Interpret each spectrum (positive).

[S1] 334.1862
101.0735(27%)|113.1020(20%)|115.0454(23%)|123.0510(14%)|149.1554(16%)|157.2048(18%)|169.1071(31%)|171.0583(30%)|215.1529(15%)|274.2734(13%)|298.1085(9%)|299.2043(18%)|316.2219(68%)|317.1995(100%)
Ion formula C15H28NO7+; adduct and structure open. A better scan would help confirm this. Eluted at 8.7 min.

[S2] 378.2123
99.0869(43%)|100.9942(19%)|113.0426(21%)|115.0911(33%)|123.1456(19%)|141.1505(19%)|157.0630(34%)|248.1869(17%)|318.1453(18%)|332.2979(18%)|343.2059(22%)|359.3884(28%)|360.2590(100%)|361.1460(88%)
Ion formula probably C17H32NO8+. A better scan would help confirm this. Eluted at 9.9 min.

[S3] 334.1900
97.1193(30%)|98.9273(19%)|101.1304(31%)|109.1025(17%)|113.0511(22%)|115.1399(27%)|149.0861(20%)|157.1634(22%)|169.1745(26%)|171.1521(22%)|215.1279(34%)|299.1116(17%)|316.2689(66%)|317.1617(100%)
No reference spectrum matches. Formula: undetermined. Eluted at 8.8 min.

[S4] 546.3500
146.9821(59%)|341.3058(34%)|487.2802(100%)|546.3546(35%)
Likely the lipid LPC 18:0 (C26H54NO7P, [M+Na]+). Estimated probability 0.74. Eluted at 8.8 min.
Annotated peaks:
  546.3546 = C26H54NNaO7P+ precursor
  487.2802 = C23H45NaO7P+
  341.3058 = C21H41O3+
  146.9821 = C2H5NaO4P+

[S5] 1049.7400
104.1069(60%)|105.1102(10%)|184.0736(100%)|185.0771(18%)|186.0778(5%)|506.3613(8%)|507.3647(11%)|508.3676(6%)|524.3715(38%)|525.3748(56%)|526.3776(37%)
Ion formula probably C52H109N2O14P2+. What was isolated is the M+2 isotope of that ion. Estimated probability 0.68. Eluted at 9.2 min.

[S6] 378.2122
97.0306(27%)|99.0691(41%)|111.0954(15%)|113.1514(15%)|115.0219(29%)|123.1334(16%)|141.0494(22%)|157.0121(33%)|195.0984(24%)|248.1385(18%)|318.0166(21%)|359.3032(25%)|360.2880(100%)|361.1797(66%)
Ion formula probably C17H32NO8+. A better scan would help confirm this. Eluted at 8.1 min.

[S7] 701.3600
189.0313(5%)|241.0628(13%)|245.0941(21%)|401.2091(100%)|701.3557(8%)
Ion formula probably C35H59O10P2+. Estimated probability 0.75. Eluted at 8.7 min.
Annotated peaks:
  701.3557 = C35H59O10P2+ precursor
  401.2091 = C20H34O6P+
  245.0941 = C11H18O4P+
  241.0628 = C11H14O4P+
  189.0313 = C7H10O4P+

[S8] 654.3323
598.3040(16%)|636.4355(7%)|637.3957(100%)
Ion formula probably C33H54NO8P2+. A better scan would help confirm this. Some main peaks are unassigned, so the spectrum may be mixed. Eluted at 8.2 min.

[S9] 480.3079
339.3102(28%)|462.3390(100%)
Ion formula probably C23H47NO7P+. A better scan would help confirm this. Some main peaks are unassigned, so the spectrum may be mixed. Eluted at 8.1 min.

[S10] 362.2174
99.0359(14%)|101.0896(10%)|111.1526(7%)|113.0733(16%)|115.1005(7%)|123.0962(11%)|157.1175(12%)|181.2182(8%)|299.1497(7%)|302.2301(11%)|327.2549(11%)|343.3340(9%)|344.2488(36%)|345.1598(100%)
Ion formula C17H32NO7+; adduct and structure open. A better scan would help confirm this. Eluted at 10.1 min.

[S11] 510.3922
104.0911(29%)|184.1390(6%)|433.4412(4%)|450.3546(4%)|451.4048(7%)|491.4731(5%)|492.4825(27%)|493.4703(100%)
Ion formula probably C26H57NO6P+. A better scan would help confirm this. Eluted at 10.1 min.

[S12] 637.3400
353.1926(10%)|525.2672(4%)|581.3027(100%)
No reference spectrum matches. Formula: undetermined. Eluted at 9.4 min.

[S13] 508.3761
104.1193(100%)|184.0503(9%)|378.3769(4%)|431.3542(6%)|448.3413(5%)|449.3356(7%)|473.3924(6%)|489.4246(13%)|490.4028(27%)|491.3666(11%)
Ion formula probably C26H55NO6P+. A better scan would help confirm this. Eluted at 8.5 min.

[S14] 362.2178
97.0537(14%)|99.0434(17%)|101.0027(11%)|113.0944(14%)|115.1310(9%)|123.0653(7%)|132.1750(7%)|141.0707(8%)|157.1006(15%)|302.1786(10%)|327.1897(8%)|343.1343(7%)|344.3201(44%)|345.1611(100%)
Ion formula C17H32NO7+; adduct and structure open. A better scan would help confirm this. Eluted at 9.0 min.

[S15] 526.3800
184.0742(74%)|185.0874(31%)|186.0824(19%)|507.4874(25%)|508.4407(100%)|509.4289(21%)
Ion formula probably C26H55NO7P+. What was isolated is the M+2 isotope of that ion. Eluted at 8.8 min.

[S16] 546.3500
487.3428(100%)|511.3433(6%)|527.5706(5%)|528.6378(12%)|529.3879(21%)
Ion formula probably C26H54NNaO7P+. A better scan would help confirm this. Estimated probability 0.67. Eluted at 9.3 min.

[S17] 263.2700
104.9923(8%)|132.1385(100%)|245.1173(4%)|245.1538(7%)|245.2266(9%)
Ion formula probably C14H35N2O2+. Estimated probability 0.74. Eluted at 9.5 min.
Annotated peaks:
  132.1385 = C7H18NO+

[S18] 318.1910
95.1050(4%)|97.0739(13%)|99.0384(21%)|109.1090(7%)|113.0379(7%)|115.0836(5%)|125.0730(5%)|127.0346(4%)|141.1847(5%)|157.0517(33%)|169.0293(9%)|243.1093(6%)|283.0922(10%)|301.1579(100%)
Ion formula C15H28NO6+; adduct and structure open. A better scan would help confirm this. Some main peaks are unassigned, so the spectrum may be mixed. Eluted at 8.4 min.

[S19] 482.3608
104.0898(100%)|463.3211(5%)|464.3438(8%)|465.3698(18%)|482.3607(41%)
Ion formula C24H53NO6P+; adduct and structure open. A better scan would help confirm this. Eluted at 8.2 min.

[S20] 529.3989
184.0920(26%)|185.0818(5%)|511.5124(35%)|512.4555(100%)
Ion formula probably C32H53N2O4+. A better scan would help confirm this. Some main peaks are unassigned, so the spectrum may be mixed. Eluted at 7.9 min.

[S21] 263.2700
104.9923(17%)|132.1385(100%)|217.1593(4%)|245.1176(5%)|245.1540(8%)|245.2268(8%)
Ion formula probably C14H35N2O2+. Estimated probability 0.74. Eluted at 8.9 min.
Annotated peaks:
  132.1385 = C7H18NO+

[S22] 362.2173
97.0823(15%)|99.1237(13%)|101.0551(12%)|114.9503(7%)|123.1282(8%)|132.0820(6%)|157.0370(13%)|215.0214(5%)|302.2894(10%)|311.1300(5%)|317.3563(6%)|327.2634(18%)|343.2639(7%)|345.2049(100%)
Ion formula C17H32NO7+; adduct and structure open. A better scan would help confirm this. Eluted at 9.6 min.

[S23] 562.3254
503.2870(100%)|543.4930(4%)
Ion formula C26H54KNO7P+; adduct and structure open. A better scan would help confirm this. Eluted at 9.2 min.

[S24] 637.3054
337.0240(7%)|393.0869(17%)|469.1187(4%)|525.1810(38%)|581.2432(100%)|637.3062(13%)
[M+H]+ of C33H50O8P2; best candidate, uncertain: CC(C)(C)c1ccc(OP2(=O)OCC3(CO2)COP(=O)(Oc2ccc(C(C)(C)C)cc2C(C)(C)C)OC3)c(C(C)(C)C)c1. A better scan would help confirm this. Estimated probability 0.58. Eluted at 8.4 min.
Chance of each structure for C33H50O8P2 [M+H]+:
  CC(C)(C)c1ccc(OP2(=O)OCC3(CO2)COP(=O)(Oc2ccc(C(C)(C)C)cc2C(C)(C)C)OC3)c(C(C)(C)C)c1: 58%
  something else: 42%
Annotated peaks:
  637.3062 = C33H51O8P2+ precursor
  581.2432 = C29H43O8P2+
  525.1810 = C25H35O8P2+
  469.1187 = C21H27O8P2+
  393.0869 = C15H23O8P2+
  337.0240 = C11H15O8P2+

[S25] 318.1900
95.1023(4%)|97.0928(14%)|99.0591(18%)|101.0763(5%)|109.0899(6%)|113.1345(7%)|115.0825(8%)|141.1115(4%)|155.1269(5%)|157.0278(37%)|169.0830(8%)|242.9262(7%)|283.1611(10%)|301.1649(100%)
Ion formula probably C15H28NO6+. A better scan would help confirm this. Estimated probability 0.78. Eluted at 9.7 min.
Annotated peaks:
  301.1649 = C15H25O6+

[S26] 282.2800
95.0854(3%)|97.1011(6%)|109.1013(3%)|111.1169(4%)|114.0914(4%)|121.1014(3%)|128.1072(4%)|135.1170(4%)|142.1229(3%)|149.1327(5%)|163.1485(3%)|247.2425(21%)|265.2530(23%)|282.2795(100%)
Tentatively the lipid FA 18:1 amide (C18H35NO, [M+H]+). Estimated probability 0.61. Eluted at 9.7 min.
Annotated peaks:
  282.2795 = C18H36NO+ precursor
  265.2530 = C18H33O+
  247.2425 = C18H31+
  149.1327 = C11H17+
  142.1229 = C8H16NO+
  135.1170 = C10H15+
  128.1072 = C7H14NO+
  121.1014 = C9H13+
  114.0914 = C6H12NO+
  111.1169 = C8H15+
  109.1013 = C8H13+
  97.1011 = C7H13+
  95.0854 = C7H11+

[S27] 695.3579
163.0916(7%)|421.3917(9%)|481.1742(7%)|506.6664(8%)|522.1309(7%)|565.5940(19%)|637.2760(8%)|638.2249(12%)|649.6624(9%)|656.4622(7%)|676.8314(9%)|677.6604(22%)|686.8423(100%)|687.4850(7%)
Ion formula probably C35H57N2O8P2+. This ion alone may not settle the call. Eluted at 8.1 min.

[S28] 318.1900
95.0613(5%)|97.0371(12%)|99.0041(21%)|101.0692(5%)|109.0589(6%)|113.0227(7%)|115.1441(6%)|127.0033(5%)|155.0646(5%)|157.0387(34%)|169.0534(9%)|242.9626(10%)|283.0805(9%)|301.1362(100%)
Ion formula C15H28NO6+; adduct and structure open. A better scan would help confirm this. Some main peaks are unassigned, so the spectrum may be mixed. Eluted at 8.9 min.

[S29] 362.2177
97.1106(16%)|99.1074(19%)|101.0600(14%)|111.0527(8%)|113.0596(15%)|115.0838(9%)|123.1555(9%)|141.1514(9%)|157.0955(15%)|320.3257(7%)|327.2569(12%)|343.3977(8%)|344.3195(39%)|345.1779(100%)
Ion formula C17H32NO7+; adduct and structure open. A better scan would help confirm this. Eluted at 8.6 min.

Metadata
Mass spectrometer: LTQ Velos ETD
This injection: run type: pooled QC; method: LC-MS/MS lipidomics, positive mode
Title: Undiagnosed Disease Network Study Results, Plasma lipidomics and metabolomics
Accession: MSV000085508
